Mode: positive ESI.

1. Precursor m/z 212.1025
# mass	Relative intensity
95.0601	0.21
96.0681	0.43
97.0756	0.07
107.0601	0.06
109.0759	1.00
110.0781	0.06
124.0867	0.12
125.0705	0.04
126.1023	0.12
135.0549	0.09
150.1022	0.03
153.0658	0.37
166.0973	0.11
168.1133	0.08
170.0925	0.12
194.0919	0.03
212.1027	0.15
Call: [M+H]+ of C9H13N3O3, probably N-Acetyl-3-methylhistidine, CC(=O)NC(Cc1cncn1C)C(=O)O. Likely class: Carboxylic acids and derivatives. Retention 0.2 min.
Ranked candidates for C9H13N3O3 [M+H]+: N-Acetyl-3-methylhistidine, CC(=O)NC(Cc1cncn1C)C(=O)O (0.78); N-Acetyl-1-methyl-histidine, CC(=O)NC(Cc1cn(C)cn1)C(=O)O (0.03); something else (0.19)
Fragment ions: 95.0601 C5H7N2+ (*Cc1cncn1C); 97.0756 C5H9N2+ (*Cc1cncn1C); 107.0601 C6H7N2+ (C3H7NO3 lost); 109.0759 C6H9N2+ (C3H5NO3 lost); 124.0867 C6H10N3+ (C3H4O3 lost); 125.0705 C6H9N2O+ (C3H5NO2 lost); 126.1023 C6H12N3+ (C3H2O3 lost); 135.0549 C7H7N2O+ (C2H7NO2 lost); 153.0658 C7H9N2O2+ (*C(Cc1cncn1C)C(=O)O); 166.0973 C8H12N3O+ (CH2O2 lost); 168.1133 C8H14N3O+ (CO2 lost); 170.0925 C7H12N3O2+ (C2H2O lost); 212.1027 C9H14N3O3+ precursor

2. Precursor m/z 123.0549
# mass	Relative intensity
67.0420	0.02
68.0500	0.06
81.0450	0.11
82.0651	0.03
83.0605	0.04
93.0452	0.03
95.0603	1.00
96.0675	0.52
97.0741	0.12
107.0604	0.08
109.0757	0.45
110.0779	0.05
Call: [M+H]+ of C6H6N2O, probably Nicotinamide, NC(=O)c1cccnc1. Likely class: Pyridines and derivatives. Retention 0.2 min.
Ranked candidates for C6H6N2O [M+H]+: Nicotinamide, NC(=O)c1cccnc1 (0.73); 1,4-dihydrofuro[3,4-b]pyrrol-6-imine, N=C1OCc2cc[nH]c21 (0.08); Isonicotinamide, NC(=O)c1ccncc1 (0.06); 4H-furo[3,2-b]pyrrol-2-amine, Nc1cc2[nH]ccc2o1 (0.03); something else (0.10)
Fragment ions: 68.0500 C4H6N+ (C2HNO lost); 81.0450 C4H5N2+ (C2H2O lost); 95.0603 C5H7N2+ (CO lost)

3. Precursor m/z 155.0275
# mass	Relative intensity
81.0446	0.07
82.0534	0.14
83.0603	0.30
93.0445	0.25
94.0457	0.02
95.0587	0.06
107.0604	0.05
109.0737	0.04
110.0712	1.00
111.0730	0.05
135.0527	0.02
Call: Low-mass fragments fit 93.0445 C5H5N2+, 83.0603 C4H7N2+, 81.0446 C4H5N2+. Retention 0.2 min.

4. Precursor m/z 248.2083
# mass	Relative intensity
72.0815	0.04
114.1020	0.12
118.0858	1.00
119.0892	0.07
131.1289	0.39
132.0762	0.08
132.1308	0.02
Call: Ranked ion formulas (unconfirmed): C10H26N5O2+ (score 0.61, explains 83%). Top candidate: [M+H]+ of C10H25N5O2. Under C10H26N5O2+: assigned ions: 132.0762 C4H10N3O2+, 131.1289 C5H15N4+, 118.0858 C5H12NO2+, 114.1020 C5H12N3+. Retention 0.2 min.

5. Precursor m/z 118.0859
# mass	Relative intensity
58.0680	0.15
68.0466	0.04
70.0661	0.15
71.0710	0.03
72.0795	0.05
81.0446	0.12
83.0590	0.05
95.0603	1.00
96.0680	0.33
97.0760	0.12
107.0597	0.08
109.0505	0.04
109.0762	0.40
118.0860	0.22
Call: No confident match or formula. Retention 0.3 min.

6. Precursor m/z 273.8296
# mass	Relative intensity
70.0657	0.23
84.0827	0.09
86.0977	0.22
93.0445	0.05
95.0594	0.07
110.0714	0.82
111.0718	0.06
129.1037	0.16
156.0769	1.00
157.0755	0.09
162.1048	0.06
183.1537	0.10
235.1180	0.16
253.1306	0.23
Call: Low-mass fragments fit 70.0657 C4H8N+. Often a marker: 70.0657 (proline immonium); isomers are possible. Retention 2.9 min.

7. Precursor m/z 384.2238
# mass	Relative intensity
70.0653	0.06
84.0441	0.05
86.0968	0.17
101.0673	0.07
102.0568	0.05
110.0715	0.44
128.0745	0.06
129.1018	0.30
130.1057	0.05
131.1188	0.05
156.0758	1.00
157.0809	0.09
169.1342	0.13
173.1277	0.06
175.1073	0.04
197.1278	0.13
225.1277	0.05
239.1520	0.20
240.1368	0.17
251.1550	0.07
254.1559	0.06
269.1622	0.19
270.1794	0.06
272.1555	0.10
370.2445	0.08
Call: C17H30N5O5+; most likely C17H29N5O5 as [M+H]+. No structure assigned. Retention 2.9 min.
Ranked candidates for C17H29N5O5 [M+H]+: CC(C)CC(NC(=O)C(N)C(C)CO)C(=O)NC(Cc1cnc[nH]1)C(=O)O (in silico) (0.14); CCC(C)C(NC(=O)C(N)C(C)CO)C(=O)NC(Cc1cnc[nH]1)C(=O)O (in silico) (0.04); something else (0.82)
Fragment ions: 70.0653 C4H8N+; 84.0441 C4H6NO+; 86.0968 C5H12N+; 110.0715 C5H8N3+; 129.1018 C6H13N2O+; 156.0758 C6H10N3O2+; 169.1342 C9H17N2O+; 173.1277 C8H17N2O2+; 175.1073 C7H15N2O3+; 197.1278 C10H17N2O2+ (C7H13N3O3 lost); 239.1520 C13H21NO3+•

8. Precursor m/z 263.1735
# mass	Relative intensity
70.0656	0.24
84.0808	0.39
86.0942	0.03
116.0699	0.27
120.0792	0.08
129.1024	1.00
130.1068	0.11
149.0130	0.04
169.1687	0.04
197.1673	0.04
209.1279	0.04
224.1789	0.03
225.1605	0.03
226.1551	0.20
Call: Low-mass fragments fit 129.1024 C6H13N2O+, 116.0699 C5H10NO2+, 84.0808 C5H10N+, 70.0656 C4H8N+. Often a marker: 84.0808 (lysine or pipecolate immonium), 70.0656 (proline immonium); isomers are possible. Retention 3.1 min.

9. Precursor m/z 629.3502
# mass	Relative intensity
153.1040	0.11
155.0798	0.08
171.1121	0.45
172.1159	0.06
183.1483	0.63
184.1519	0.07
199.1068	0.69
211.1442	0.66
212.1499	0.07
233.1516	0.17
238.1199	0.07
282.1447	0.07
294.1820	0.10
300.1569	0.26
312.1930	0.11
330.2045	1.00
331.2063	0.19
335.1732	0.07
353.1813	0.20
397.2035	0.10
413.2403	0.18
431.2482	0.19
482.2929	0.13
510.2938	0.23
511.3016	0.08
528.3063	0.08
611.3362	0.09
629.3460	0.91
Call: No annotation. Retention 3.1 min.

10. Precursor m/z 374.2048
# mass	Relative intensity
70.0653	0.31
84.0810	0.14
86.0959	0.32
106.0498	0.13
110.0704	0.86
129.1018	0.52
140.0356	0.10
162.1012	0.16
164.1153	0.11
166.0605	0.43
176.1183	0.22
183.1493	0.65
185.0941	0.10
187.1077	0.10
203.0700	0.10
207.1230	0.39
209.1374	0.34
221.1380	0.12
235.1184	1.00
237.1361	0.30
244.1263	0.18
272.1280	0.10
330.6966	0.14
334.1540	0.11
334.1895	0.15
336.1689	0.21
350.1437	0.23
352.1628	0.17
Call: Low-mass fragments fit 110.0704 C5H8N3+, 106.0498 C3H8NO3+, 86.0959 C5H12N+, 84.0810 C5H10N+, 70.0653 C4H8N+. Often a marker: 110.0704 (histidine immonium), 86.0959 (leucine or isoleucine immonium), 70.0653 (proline immonium); isomers are possible. Retention 3.2 min.

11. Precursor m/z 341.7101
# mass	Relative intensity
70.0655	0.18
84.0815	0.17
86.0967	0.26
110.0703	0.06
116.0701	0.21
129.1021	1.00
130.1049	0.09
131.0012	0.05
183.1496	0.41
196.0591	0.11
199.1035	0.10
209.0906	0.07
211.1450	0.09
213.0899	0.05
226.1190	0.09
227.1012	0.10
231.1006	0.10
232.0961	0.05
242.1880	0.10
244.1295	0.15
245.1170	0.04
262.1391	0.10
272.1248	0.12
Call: Low-mass fragments fit 116.0701 C5H10NO2+, 110.0703 C5H8N3+, 86.0967 C5H12N+, 84.0815 C5H10N+, 70.0655 C4H8N+. Often a marker: 86.0967 (leucine or isoleucine immonium), 84.0815 (lysine or pipecolate immonium), 70.0655 (proline immonium); isomers are possible. Retention 3.2 min.

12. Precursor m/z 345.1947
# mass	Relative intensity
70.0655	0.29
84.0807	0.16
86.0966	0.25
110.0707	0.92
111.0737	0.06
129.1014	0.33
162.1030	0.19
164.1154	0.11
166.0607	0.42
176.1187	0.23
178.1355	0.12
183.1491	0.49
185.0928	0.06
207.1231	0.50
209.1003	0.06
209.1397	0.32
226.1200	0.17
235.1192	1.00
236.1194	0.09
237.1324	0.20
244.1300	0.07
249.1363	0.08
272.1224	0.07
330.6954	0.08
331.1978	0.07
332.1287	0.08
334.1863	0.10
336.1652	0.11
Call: Low-mass fragments fit 110.0707 C5H8N3+, 86.0966 C5H12N+, 84.0807 C5H10N+, 70.0655 C4H8N+. Often a marker: 110.0707 (histidine immonium), 86.0966 (leucine or isoleucine immonium), 84.0807 (lysine or pipecolate immonium); isomers are possible. Retention 3.2 min.

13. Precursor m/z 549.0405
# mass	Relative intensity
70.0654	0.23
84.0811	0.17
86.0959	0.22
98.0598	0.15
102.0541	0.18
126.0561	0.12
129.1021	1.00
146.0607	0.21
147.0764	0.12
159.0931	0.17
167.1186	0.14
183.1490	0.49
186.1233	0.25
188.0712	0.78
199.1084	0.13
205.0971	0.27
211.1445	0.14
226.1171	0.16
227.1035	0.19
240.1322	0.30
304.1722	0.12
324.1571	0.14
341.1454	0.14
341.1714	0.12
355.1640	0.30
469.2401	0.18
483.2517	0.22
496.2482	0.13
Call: Low-mass fragments fit 167.1186 C9H15N2O+, 147.0764 C5H11N2O3+, 102.0541 C4H8NO2+, 86.0959 C5H12N+, 84.0811 C5H10N+, 70.0654 C4H8N+. Often a marker: 86.0959 (leucine or isoleucine immonium), 84.0811 (lysine or pipecolate immonium), 70.0654 (proline immonium); isomers are possible. Retention 3.3 min.

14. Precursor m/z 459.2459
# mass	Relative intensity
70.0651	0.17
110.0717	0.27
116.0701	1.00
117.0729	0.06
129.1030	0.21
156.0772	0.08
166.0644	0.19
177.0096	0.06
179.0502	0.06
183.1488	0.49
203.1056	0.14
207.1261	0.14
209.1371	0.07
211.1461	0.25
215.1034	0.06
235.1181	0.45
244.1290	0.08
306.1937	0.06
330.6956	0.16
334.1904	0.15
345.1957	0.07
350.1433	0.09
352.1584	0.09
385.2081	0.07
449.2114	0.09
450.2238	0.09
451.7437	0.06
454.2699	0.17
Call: Low-mass fragments fit 129.1030 C6H13N2O+, 116.0701 C5H10NO2+, 70.0651 C4H8N+. Often a marker: 70.0651 (proline immonium); isomers are possible. Retention 3.3 min.

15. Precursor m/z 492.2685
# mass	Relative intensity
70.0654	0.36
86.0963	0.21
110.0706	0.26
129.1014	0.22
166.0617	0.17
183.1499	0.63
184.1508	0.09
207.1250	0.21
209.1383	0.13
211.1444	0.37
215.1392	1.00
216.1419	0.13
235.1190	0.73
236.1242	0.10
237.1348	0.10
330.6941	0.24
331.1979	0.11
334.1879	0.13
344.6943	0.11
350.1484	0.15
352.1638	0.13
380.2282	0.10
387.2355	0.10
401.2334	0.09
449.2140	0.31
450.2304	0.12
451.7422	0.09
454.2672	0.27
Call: Low-mass fragments fit 110.0706 C5H8N3+, 86.0963 C5H12N+, 70.0654 C4H8N+. Often a marker: 110.0706 (histidine immonium), 86.0963 (leucine or isoleucine immonium), 70.0654 (proline immonium); isomers are possible. Retention 3.5 min.

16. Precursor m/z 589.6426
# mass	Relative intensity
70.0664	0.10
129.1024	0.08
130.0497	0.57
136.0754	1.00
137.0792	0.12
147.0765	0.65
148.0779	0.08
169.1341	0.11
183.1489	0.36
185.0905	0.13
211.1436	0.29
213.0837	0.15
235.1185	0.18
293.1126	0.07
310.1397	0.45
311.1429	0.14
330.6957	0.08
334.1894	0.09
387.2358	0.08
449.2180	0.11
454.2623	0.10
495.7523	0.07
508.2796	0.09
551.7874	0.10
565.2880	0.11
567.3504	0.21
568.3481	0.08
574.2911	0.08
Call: Low-mass fragments fit 169.1341 C9H17N2O+, 147.0765 C5H11N2O3+, 130.0497 C5H8NO3+, 129.1024 C6H13N2O+. Retention 3.5 min.

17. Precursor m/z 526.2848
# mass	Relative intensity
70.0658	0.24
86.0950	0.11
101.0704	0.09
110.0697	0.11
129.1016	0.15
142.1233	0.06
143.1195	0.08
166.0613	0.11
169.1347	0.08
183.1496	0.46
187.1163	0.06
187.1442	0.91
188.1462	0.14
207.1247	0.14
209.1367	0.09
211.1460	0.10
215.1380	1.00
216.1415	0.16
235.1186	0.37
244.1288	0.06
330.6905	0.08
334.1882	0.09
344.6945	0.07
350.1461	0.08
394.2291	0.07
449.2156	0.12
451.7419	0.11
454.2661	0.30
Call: Low-mass fragments fit 142.1233 C8H16NO+, 101.0704 C4H9N2O+, 70.0658 C4H8N+. Often a marker: 70.0658 (proline immonium); isomers are possible. Retention 3.6 min.

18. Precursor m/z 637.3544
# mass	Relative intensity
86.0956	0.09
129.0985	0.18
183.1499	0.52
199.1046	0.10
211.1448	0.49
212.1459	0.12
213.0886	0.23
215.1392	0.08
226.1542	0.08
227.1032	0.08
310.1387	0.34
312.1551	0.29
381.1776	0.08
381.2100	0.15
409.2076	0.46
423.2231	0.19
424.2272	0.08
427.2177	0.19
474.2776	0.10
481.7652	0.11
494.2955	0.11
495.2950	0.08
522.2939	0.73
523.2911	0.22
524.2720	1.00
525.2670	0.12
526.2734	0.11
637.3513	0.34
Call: Low-mass fragments fit 86.0956 C5H12N+. Retention 3.6 min.

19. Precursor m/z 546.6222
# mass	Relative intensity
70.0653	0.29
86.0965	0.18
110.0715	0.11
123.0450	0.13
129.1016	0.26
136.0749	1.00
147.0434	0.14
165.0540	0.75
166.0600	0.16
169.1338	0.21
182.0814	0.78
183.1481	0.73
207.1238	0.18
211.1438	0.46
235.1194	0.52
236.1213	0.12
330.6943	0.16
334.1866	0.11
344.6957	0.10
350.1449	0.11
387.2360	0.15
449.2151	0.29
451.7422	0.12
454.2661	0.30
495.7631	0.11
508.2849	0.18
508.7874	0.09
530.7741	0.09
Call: Low-mass fragments fit 169.1338 C9H17N2O+, 86.0965 C5H12N+, 70.0653 C4H8N+. Often a marker: 86.0965 (leucine or isoleucine immonium), 70.0653 (proline immonium); isomers are possible. Retention 3.6 min.

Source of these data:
Source given for the study: food metagenome
MS platform: maXis
Preparation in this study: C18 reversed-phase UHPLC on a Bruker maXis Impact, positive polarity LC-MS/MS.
Setting: food
Method: maXis Impact C18 RP-UHPLC positive mode
Material: ground dark turkey
Title: GFOP CMI workshop test data
